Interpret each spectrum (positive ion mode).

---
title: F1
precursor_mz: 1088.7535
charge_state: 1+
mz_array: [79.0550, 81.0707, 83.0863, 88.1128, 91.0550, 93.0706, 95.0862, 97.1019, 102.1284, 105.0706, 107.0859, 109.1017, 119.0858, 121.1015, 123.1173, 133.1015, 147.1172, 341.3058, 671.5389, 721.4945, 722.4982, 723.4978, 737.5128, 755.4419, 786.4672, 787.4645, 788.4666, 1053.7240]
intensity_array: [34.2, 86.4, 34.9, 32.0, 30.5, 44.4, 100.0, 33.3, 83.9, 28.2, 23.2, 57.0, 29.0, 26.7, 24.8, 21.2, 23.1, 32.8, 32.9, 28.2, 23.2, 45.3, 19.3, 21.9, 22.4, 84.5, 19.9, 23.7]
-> Mass differences fit H2O + NH3 to 1053.7240. Low-mass fragments fit 147.1172 C11H15+, 133.1015 C10H13+, 123.1173 C9H15+, 121.1015 C9H13+, 119.0858 C9H11+, 109.1017 C8H13+, 107.0859 C8H11+, 105.0706 C8H9+, 102.1284 C6H16N+, 97.1019 C7H13+, 95.0862 C7H11+, 93.0706 C7H9+, 91.0550 C7H7+, 88.1128 C5H14N+, 83.0863 C6H11+, 81.0707 C6H9+, 79.0550 C6H7+. Often a marker: 91.0550 (benzyl or tropylium); isomers are possible. No confident formula. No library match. Elutes at 14.7 min.

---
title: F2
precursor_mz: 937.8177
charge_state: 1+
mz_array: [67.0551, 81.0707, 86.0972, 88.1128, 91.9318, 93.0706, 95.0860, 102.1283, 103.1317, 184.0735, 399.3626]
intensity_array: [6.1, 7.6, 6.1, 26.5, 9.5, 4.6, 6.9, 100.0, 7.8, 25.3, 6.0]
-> Low-mass fragments fit 102.1283 C6H16N+, 95.0860 C7H11+, 88.1128 C5H14N+, 86.0972 C5H12N+, 81.0707 C6H9+, 67.0551 C5H7+. No confident formula. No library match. Elutes at 14.9 min.

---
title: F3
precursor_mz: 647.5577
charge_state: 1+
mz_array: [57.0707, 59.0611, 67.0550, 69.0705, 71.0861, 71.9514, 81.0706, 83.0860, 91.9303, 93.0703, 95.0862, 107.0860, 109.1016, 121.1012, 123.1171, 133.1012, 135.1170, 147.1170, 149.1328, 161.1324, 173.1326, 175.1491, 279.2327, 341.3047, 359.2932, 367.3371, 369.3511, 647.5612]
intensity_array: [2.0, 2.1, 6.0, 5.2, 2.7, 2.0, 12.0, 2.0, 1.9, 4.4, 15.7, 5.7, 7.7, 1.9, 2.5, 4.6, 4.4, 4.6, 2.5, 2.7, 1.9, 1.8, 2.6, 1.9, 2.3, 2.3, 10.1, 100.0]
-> Tentative composition C39H76NaO5+. Elutes at 15.0 min.
Annotated peaks: 57.0707: C4H9+; 67.0550: C5H7+; 69.0705: C5H9+; 71.0861: C5H11+; 81.0706: C6H9+; 83.0860: C6H11+; 93.0703: C7H9+; 95.0862: C7H11+; 107.0860: C8H11+; 109.1016: C8H13+; 121.1012: C9H13+; 123.1171: C9H15+; 133.1012: C10H13+; 135.1170: C10H15+; 147.1170: C11H15+; 149.1328: C11H17+; 161.1324: C12H17+; 173.1326: C13H17+; 175.1491: C13H19+; 341.3047: C21H41O3+; 359.2932: C22H40NaO2+; 647.5612: C39H76NaO5+ (precursor)

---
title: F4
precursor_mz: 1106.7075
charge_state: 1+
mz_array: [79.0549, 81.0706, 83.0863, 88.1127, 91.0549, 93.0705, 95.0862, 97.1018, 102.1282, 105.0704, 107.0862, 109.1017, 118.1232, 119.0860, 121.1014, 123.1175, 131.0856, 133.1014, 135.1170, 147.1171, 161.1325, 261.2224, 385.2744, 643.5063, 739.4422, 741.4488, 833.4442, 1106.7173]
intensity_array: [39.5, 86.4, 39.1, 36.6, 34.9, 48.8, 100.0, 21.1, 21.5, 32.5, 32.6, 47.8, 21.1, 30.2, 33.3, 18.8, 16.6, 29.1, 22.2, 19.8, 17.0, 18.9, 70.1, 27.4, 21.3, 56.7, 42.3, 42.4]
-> Low-mass fragments fit 147.1171 C11H15+, 135.1170 C10H15+, 133.1014 C10H13+, 131.0856 C10H11+, 123.1175 C9H15+, 121.1014 C9H13+, 119.0860 C9H11+, 118.1232 C6H16NO+, 109.1017 C8H13+, 107.0862 C8H11+, 105.0704 C8H9+, 102.1282 C6H16N+, 97.1018 C7H13+, 95.0862 C7H11+, 93.0705 C7H9+, 91.0549 C7H7+, 88.1127 C5H14N+, 83.0863 C6H11+, 81.0706 C6H9+, 79.0549 C6H7+. Often a marker: 91.0549 (benzyl or tropylium); isomers are possible. No confident formula. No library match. Elutes at 15.1 min.

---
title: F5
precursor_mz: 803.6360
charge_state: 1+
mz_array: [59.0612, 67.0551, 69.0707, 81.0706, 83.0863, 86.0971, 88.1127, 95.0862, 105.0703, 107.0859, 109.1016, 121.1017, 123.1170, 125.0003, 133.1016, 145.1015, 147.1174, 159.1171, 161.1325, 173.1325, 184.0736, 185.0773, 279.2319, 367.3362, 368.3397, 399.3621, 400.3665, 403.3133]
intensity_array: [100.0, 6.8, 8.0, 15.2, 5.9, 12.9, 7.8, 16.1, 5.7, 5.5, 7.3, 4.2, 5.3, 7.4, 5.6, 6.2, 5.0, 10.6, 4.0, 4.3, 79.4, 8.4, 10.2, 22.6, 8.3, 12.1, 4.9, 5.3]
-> Low-mass fragments fit 159.1171 C12H15+, 147.1174 C11H15+, 145.1015 C11H13+, 133.1016 C10H13+, 123.1170 C9H15+, 109.1016 C8H13+, 107.0859 C8H11+, 105.0703 C8H9+, 95.0862 C7H11+, 88.1127 C5H14N+, 86.0971 C5H12N+, 83.0863 C6H11+, 81.0706 C6H9+, 69.0707 C5H9+, 67.0551 C5H7+, 59.0612 C2H7N2+. No confident formula. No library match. Elutes at 15.1 min.

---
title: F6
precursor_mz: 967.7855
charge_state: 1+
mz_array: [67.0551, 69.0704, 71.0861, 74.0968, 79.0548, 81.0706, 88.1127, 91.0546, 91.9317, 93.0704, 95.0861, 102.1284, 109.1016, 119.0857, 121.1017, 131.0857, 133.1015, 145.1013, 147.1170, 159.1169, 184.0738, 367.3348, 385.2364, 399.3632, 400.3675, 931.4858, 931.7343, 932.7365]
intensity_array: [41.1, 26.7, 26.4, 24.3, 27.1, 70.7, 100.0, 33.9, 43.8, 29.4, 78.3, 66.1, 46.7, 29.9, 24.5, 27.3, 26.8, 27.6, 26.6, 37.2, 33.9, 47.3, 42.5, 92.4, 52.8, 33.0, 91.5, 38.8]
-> Low-mass fragments fit 147.1170 C11H15+, 145.1013 C11H13+, 133.1015 C10H13+, 131.0857 C10H11+, 121.1017 C9H13+, 119.0857 C9H11+, 109.1016 C8H13+, 102.1284 C6H16N+, 95.0861 C7H11+, 93.0704 C7H9+, 91.0546 C7H7+, 88.1127 C5H14N+, 81.0706 C6H9+, 79.0548 C6H7+, 74.0968 C4H12N+, 71.0861 C5H11+, 69.0704 C5H9+, 67.0551 C5H7+. Often a marker: 91.0546 (benzyl or tropylium); isomers are possible. No confident formula. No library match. Elutes at 15.2 min.

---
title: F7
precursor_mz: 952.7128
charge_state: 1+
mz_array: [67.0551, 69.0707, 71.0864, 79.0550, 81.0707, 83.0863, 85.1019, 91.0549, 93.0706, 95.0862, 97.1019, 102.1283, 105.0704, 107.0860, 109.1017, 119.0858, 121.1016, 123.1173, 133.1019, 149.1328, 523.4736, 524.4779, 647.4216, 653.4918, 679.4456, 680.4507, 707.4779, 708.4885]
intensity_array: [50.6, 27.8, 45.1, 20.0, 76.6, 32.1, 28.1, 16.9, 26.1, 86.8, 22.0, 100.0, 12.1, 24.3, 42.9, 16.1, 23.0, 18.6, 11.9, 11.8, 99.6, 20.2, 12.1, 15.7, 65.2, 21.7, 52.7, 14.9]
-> Low-mass fragments fit 149.1328 C11H17+, 133.1019 C10H13+, 123.1173 C9H15+, 121.1016 C9H13+, 119.0858 C9H11+, 109.1017 C8H13+, 107.0860 C8H11+, 105.0704 C8H9+, 102.1283 C6H16N+, 97.1019 C7H13+, 95.0862 C7H11+, 93.0706 C7H9+, 91.0549 C7H7+, 85.1019 C6H13+, 83.0863 C6H11+, 81.0707 C6H9+, 79.0550 C6H7+, 71.0864 C5H11+, 69.0707 C5H9+, 67.0551 C5H7+. Often a marker: 91.0549 (benzyl or tropylium); isomers are possible. No confident formula. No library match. Elutes at 15.3 min.

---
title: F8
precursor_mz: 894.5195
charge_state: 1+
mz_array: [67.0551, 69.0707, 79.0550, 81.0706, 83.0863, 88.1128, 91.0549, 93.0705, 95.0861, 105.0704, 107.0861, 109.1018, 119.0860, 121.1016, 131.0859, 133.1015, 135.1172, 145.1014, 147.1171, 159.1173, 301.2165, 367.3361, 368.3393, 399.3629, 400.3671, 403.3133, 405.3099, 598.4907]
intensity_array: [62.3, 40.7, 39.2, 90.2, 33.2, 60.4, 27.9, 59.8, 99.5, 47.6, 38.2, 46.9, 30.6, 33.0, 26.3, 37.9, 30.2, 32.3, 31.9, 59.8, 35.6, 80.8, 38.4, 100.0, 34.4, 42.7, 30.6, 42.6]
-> Low-mass fragments fit 159.1173 C12H15+, 147.1171 C11H15+, 145.1014 C11H13+, 135.1172 C10H15+, 133.1015 C10H13+, 131.0859 C10H11+, 121.1016 C9H13+, 119.0860 C9H11+, 109.1018 C8H13+, 107.0861 C8H11+, 105.0704 C8H9+, 95.0861 C7H11+, 93.0705 C7H9+, 91.0549 C7H7+, 88.1128 C5H14N+, 83.0863 C6H11+, 81.0706 C6H9+, 79.0550 C6H7+, 69.0707 C5H9+, 67.0551 C5H7+. Often a marker: 91.0549 (benzyl or tropylium); isomers are possible. No confident formula. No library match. Elutes at 15.3 min.

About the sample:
Organism: Homo sapiens
Acquired on: Q-Exactive
Preparation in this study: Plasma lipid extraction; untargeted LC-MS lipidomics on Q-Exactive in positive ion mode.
Material: plasma
Method: positive mode LC-MS, Q-Exactive
Clinical group: normal control
Study: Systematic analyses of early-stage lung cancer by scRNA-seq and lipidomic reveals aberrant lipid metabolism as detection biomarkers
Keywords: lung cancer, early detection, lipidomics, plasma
